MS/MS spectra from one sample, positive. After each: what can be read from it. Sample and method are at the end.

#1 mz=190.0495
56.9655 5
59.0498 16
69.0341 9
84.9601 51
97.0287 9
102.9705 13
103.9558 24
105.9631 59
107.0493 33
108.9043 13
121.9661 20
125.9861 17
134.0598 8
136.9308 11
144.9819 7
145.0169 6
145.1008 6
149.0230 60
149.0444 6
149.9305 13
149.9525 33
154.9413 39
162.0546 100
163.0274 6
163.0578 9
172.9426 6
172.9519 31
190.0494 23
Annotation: Fragments with one fitting formula: 107.0493 C7H7O+, 97.0287 C5H5O2+. Retention 589 s.

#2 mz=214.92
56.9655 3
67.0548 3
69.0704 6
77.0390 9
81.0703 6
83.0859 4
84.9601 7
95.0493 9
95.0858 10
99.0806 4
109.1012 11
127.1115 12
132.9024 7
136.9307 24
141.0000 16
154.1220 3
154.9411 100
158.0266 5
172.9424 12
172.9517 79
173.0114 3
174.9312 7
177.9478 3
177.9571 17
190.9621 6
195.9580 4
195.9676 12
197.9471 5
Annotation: No confident match or formula. Retention 535 s.

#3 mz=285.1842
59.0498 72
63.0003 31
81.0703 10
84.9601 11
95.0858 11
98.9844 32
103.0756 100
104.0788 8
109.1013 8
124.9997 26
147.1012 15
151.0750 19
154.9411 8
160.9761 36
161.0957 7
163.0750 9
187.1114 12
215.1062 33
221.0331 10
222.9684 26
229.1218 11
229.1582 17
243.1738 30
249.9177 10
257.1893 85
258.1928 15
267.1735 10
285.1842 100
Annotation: Fragments with one fitting formula: 109.1013 C8H13+, 103.0756 C5H11O2+, 95.0858 C7H11+. Retention 591 s.

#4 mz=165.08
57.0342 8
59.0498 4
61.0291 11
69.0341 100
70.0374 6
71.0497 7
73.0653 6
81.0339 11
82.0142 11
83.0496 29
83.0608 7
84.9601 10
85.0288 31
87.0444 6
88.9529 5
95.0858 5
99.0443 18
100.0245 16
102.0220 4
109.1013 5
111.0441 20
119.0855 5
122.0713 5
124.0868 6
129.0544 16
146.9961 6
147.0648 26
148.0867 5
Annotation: Fragments with one fitting formula: 119.0855 C9H11+, 111.0441 C6H7O2+, 99.0443 C5H7O2+. Retention 621 s.

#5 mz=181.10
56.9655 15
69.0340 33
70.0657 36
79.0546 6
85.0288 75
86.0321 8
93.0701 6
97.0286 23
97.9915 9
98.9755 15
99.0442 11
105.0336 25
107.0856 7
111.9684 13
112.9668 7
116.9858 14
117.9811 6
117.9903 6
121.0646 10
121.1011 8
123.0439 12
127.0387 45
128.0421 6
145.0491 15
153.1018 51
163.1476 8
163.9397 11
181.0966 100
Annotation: Fragments with one fitting formula: 107.0856 C8H11+, 93.0701 C7H9+. Retention 531 s.

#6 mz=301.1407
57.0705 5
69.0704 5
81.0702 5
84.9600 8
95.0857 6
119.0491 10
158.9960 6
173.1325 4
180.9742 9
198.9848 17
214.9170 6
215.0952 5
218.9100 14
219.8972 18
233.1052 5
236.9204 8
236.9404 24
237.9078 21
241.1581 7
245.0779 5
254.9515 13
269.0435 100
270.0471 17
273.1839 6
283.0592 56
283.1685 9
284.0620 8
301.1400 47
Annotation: Fragments with one fitting formula: 95.0857 C7H11+, 81.0702 C6H9+. Retention 563 s.

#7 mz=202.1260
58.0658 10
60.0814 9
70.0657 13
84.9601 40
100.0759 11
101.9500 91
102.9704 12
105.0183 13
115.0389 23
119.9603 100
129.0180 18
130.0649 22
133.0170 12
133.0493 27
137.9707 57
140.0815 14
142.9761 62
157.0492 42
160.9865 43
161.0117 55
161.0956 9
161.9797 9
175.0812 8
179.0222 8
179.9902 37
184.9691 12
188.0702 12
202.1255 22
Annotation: Fragments with one fitting formula: 100.0759 C5H10NO+. Retention 566 s.

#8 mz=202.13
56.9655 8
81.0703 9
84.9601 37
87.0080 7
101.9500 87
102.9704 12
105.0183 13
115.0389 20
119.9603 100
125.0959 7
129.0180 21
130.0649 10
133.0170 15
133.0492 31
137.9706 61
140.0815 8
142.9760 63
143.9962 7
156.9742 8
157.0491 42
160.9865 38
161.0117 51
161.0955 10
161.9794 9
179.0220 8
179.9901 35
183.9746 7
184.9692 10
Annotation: Fragments with one fitting formula: 140.0815 C6H10N3O+, 125.0959 C8H13O+. Retention 594 s.

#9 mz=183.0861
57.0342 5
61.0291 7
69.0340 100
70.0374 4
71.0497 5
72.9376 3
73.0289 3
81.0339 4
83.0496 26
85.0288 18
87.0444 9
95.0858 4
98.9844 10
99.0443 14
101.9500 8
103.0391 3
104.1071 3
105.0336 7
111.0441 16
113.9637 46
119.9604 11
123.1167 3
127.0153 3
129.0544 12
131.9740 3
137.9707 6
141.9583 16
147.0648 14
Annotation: Unknown. Retention 606 s.

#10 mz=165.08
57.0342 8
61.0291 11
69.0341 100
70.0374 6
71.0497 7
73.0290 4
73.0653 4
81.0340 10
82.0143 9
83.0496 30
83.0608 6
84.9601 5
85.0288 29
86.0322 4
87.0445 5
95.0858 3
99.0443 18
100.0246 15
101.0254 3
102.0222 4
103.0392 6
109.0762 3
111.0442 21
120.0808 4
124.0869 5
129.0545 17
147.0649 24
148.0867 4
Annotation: Fragments with one fitting formula: 111.0442 C6H7O2+, 99.0443 C5H7O2+. Retention 549 s.

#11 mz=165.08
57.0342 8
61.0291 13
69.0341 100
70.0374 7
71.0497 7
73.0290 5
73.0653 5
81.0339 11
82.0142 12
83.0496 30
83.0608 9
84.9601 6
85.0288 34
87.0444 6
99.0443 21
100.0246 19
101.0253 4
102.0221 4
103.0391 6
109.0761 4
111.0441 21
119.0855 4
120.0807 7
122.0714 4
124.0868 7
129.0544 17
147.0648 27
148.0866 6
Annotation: Fragments with one fitting formula: 120.0807 C8H10N+, 111.0441 C6H7O2+, 99.0443 C5H7O2+. Retention 529 s.

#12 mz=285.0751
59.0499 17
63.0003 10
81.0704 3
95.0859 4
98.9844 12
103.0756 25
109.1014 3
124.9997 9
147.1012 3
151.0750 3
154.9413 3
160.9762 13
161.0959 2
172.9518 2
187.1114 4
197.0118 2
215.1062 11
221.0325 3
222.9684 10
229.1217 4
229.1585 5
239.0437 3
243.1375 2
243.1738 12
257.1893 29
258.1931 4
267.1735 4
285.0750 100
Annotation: Fragments with one fitting formula: 147.1012 C7H15O3+, 103.0756 C5H11O2+, 95.0859 C7H11+. Retention 528 s.

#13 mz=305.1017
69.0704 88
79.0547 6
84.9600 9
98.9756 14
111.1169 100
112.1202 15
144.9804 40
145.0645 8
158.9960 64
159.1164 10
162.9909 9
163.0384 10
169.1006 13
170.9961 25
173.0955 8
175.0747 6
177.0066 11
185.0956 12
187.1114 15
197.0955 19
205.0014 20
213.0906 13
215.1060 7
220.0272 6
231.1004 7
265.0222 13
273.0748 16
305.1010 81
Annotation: Fragments with one fitting formula: 173.0955 C12H13O+, 169.1006 C13H13+, 159.1164 C12H15+. Retention 600 s.

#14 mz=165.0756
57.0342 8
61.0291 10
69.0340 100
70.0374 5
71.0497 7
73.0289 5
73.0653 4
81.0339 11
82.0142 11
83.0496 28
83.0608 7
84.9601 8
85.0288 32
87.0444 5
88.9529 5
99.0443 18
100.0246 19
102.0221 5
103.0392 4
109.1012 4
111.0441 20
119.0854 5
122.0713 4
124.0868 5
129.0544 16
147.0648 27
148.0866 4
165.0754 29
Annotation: Fragments with one fitting formula: 147.0648 C6H11O4+, 99.0443 C5H7O2+, 87.0444 C4H7O2+. Retention 600 s.

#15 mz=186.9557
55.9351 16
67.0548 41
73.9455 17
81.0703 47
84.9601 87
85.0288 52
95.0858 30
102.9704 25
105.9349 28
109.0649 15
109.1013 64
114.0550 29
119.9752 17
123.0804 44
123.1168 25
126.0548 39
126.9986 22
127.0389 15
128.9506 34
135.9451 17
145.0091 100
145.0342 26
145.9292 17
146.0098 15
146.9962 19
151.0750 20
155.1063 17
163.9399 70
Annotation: Not annotated. Retention 526 s.

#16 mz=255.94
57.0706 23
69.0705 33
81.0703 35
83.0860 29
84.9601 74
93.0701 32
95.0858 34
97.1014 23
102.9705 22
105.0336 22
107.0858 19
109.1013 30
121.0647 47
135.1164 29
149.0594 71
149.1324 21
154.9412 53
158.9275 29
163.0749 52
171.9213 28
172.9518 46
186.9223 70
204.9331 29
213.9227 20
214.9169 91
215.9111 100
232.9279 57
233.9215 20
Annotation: No confident match or formula. Retention 602 s.

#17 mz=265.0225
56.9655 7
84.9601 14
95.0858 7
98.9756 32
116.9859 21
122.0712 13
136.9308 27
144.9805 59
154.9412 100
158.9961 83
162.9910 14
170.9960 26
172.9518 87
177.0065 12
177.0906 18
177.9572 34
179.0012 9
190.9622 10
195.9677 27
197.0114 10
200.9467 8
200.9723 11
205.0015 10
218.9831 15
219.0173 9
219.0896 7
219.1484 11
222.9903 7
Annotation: Unassigned. Retention 603 s.

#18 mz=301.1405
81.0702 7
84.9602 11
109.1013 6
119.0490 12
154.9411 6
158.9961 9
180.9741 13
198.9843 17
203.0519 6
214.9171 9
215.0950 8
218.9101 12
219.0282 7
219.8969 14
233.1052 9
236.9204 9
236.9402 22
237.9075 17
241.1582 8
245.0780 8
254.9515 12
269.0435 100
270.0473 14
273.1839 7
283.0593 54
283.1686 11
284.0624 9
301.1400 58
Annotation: Fragments with one fitting formula: 109.1013 C8H13+, 81.0702 C6H9+. Retention 605 s.

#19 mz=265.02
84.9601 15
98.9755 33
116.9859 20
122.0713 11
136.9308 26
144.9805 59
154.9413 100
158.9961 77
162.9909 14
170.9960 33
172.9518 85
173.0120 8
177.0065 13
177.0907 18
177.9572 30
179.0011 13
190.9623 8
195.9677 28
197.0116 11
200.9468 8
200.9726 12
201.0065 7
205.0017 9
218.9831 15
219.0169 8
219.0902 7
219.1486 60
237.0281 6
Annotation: Unknown. Retention 562 s.

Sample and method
Sample origin: Aspergillus wentii
Mass spectrometer: Q Exactive
Project: FAC-MS A terreus
MassIVE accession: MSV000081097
